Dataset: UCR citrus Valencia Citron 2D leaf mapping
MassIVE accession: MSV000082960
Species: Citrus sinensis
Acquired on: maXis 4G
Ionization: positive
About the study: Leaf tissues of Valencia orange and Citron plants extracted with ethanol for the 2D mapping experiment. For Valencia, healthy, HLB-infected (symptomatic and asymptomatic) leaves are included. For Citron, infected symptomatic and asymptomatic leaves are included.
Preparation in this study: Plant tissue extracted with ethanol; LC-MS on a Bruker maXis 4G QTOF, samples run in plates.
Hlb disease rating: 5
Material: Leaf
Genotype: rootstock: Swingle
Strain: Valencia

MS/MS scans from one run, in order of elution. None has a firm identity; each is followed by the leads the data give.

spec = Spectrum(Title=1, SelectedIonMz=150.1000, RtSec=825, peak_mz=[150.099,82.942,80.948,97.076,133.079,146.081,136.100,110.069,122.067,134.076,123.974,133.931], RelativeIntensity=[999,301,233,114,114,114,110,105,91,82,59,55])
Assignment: No confident formula. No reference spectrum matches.

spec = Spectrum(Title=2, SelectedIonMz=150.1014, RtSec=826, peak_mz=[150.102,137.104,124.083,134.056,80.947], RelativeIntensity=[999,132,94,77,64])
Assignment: Best ion formula, uncertain: C8H12N3+. A better scan would help confirm this.

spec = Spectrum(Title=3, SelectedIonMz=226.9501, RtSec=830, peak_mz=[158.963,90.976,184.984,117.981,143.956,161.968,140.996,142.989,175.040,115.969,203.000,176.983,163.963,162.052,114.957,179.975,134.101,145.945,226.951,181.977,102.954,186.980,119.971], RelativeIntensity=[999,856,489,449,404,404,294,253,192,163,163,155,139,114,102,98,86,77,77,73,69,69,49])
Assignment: Reads as inorganic or metal-containing ion.

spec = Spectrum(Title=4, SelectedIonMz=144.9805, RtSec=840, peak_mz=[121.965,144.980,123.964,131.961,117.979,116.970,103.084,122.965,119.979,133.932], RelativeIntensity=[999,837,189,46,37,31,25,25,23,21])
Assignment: Reads as inorganic or metal-containing ion.

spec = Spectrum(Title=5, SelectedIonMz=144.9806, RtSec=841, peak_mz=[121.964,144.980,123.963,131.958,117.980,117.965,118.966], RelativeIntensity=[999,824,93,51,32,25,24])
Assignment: Reads as inorganic or metal-containing ion.

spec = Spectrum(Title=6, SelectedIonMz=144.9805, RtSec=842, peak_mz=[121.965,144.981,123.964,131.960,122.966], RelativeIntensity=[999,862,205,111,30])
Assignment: Reads as inorganic or metal-containing ion.

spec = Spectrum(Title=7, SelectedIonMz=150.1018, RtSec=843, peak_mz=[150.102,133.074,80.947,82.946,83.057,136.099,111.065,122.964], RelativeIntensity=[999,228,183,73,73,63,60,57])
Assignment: The ion is C8H12N3+. A better scan would help confirm this.

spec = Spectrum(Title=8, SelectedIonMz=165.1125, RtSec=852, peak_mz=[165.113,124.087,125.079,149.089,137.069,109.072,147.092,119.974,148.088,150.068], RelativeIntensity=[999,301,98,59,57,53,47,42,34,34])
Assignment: The ion is C8H13N4+. A better scan would help confirm this.

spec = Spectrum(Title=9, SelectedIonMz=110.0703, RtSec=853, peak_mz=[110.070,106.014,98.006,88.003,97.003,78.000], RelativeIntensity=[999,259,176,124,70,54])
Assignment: Best ion formula, uncertain: C5H8N3+.

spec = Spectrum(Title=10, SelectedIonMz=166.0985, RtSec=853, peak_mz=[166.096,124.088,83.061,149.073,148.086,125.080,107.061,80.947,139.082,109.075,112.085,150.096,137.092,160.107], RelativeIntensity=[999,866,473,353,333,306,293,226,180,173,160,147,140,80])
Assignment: The ion is C8H12N3O+. A better scan would help confirm this.

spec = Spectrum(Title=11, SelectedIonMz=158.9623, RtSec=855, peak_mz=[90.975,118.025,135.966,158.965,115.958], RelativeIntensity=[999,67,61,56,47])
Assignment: Reads as salt cluster ion (C2H2O4Na3+). A better scan would help confirm this.

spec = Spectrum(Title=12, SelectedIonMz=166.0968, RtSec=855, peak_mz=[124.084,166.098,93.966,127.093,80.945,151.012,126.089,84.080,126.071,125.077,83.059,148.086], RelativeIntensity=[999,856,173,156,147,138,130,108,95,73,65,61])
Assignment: Best ion formula, uncertain: C8H12N3O+. A better scan would help confirm this.

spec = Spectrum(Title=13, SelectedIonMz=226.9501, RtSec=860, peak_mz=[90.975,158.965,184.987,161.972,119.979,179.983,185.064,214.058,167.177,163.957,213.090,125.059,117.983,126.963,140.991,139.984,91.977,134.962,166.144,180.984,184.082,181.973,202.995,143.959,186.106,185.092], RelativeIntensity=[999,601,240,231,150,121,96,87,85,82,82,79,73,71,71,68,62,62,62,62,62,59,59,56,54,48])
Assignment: Reads as inorganic or metal-containing ion.

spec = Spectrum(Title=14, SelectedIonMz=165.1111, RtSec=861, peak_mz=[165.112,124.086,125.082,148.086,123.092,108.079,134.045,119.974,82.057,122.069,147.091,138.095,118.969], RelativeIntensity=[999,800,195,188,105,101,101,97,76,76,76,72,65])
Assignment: Best ion formula, uncertain: C6H14N4Na+. The call may need more than this one scan.
Peak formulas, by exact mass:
  165.112 = C6H14N4Na+ (precursor)
  148.086 = C6H11N3Na+ loss of NH3
  124.086 = C6H10N3+ loss of H4NNa
  122.069 = C4H9N3Na+ loss of C2H5N
  108.079 = C5H11NNa+ loss of CH3N3

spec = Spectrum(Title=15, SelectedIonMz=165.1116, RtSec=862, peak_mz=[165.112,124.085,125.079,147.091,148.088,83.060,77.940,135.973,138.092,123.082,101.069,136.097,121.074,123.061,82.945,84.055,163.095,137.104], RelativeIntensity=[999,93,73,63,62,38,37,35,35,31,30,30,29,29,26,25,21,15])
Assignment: No confident formula. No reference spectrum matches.
